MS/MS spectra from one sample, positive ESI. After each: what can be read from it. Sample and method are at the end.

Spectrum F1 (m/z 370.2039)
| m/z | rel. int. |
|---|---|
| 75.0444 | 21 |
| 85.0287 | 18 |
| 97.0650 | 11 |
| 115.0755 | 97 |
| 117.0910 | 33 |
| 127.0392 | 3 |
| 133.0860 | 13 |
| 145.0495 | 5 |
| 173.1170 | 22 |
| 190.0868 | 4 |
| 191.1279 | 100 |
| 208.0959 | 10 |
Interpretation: Formula candidates: C19H32NO4S+ (92% of fragment height). Top candidate: [M+H]+ of C19H31NO4S. If C19H32NO4S+: fragments: 208.0959 C11H14NO3+, 191.1279 C9H19O4+, 173.1170 C9H17O3+, 145.0495 C6H9O4+, 117.0910 C6H13O2+, 115.0755 C6H11O2+, 97.0650 C6H9O+, 85.0287 C4H5O2+, 75.0444 C3H7O2+. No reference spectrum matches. tR 1.5 min.

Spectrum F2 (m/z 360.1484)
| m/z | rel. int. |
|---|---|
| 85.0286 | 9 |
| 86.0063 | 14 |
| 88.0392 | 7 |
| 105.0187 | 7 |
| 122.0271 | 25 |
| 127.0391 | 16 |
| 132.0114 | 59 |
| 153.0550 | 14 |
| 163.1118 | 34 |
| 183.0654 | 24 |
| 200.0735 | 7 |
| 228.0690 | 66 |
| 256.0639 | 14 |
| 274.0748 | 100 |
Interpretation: Formula candidates: C16H26NO6S+ (94% of fragment height). Top candidate: [M+H]+ of C16H25NO6S. If C16H26NO6S+: fragments: 274.0748 C11H16NO5S+, 256.0639 C11H14NO4S+, 228.0690 C10H14NO3S+, 200.0735 C9H14NO2S+, 183.0654 C9H11O4+, 163.1118 C11H15O+, 153.0550 C8H9O3+, 132.0114 C4H6NO2S+, 127.0391 C6H7O3+, 122.0271 C3H8NO2S+, 105.0187 C3H5O4+, 88.0392 C3H6NO2+, 86.0063 C3H4NS+, 85.0286 C4H5O2+. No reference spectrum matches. tR 2.2 min.

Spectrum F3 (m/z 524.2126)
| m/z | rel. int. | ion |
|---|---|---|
| 106.0653 | 100 | C7H8N+ |
| 107.0494 | 4 | C7H7O+ |
| 131.0859 | 3 |  |
| 157.0652 | 3 |  |
| 159.0809 | 11 | C11H11O+ |
| 185.0603 | 3 |  |
| 203.0705 | 22 | C12H11O3+ |
| 212.1072 | 9 | C14H14NO+ |
| 418.1721 | 5 | C18H28NO10+ |
Interpretation: Ion formula probably C25H34NO11+. Confidence 0.69. tR 2.4 min.

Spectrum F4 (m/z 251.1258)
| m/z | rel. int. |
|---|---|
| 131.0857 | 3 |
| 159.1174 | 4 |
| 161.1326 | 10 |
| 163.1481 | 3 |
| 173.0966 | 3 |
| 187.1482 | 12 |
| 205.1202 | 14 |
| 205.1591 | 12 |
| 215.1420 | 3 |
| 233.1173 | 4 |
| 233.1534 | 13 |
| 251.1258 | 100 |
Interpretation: Ion formula probably C12H20NaO4+. tR 3.3 min.

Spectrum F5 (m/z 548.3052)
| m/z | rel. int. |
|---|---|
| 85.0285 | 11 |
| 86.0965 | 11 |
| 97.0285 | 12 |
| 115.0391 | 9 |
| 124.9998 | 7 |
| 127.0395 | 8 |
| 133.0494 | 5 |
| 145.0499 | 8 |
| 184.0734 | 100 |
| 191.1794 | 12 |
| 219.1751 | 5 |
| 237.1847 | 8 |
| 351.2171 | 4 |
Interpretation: Fragments with one fitting formula: 127.0395 C6H7O3+, 115.0391 C5H7O3+, 97.0285 C5H5O2+, 86.0965 C5H12N+, 85.0285 C4H5O2+. Formula: undetermined. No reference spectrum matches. tR 3.9 min.

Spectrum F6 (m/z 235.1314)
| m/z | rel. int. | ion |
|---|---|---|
| 79.0544 | 18 | C6H7+ |
| 81.0700 | 6 | C6H9+ |
| 91.0543 | 25 | C7H7+ |
| 93.0699 | 100 | C7H9+ |
| 95.0856 | 4 |  |
| 107.0857 | 11 | C8H11+ |
| 121.1012 | 20 | C9H13+ |
| 131.0854 | 5 | C10H11+ |
| 133.1015 | 6 | C10H13+ |
| 135.1168 | 4 | C10H15+ |
| 175.1485 | 4 |  |
| 189.1639 | 5 |  |
| 199.1480 | 5 |  |
| 235.1311 | 28 | C12H20NaO3+ precursor |
Interpretation: Ion formula probably C12H20NaO3+. Another ion of the same compound would help confirm this. Confidence 0.86. tR 4.1 min.

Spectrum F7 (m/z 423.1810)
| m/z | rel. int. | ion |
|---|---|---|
| 295.0598 | 100 | C17H11O5+ |
| 349.1072 | 13 | C21H17O5+ loss of C4H10O |
| 351.1225 | 15 | C21H19O5+ loss of C4H8O |
| 367.1179 | 96 | C21H19O6+ loss of C4H8 |
| 423.1801 | 39 | C25H27O6+ precursor |
Interpretation: [M+H]+ of C25H26O6; a weak lead is CC(C)=CCc1c2c(c3occ(-c4ccc(O)cc4)c(=O)c3c1O)CC(C(C)(C)O)O2 or something close to it. Likely class: Isoflavonoids. Confidence 0.52. tR 4.2 min.

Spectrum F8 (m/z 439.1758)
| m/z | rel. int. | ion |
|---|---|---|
| 295.0603 | 8 | C17H11O5+ |
| 303.1025 | 4 | C20H15O3+ |
| 311.0548 | 34 | C17H11O6+ |
| 323.0932 | 11 |  |
| 331.0972 | 20 |  |
| 337.1075 | 4 | C20H17O5+ |
| 349.1073 | 100 | C21H17O5+ loss of C4H10O2 |
| 383.1130 | 49 | C21H19O7+ loss of C4H8 |
| 421.1647 | 21 | C25H25O6+ loss of H2O |
| 439.1744 | 28 | C25H27O7+ precursor |
Interpretation: Ion C25H27O7+, likely [M+H]+ of C25H26O7; structure open. Confidence 0.84. tR 4.7 min.

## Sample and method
Species: Cucumis melo
Acquired on: Q Exactive
Treatment: Pseudomonas 1606 and 3610 together
Material: root
Study: bacterized plants
MassIVE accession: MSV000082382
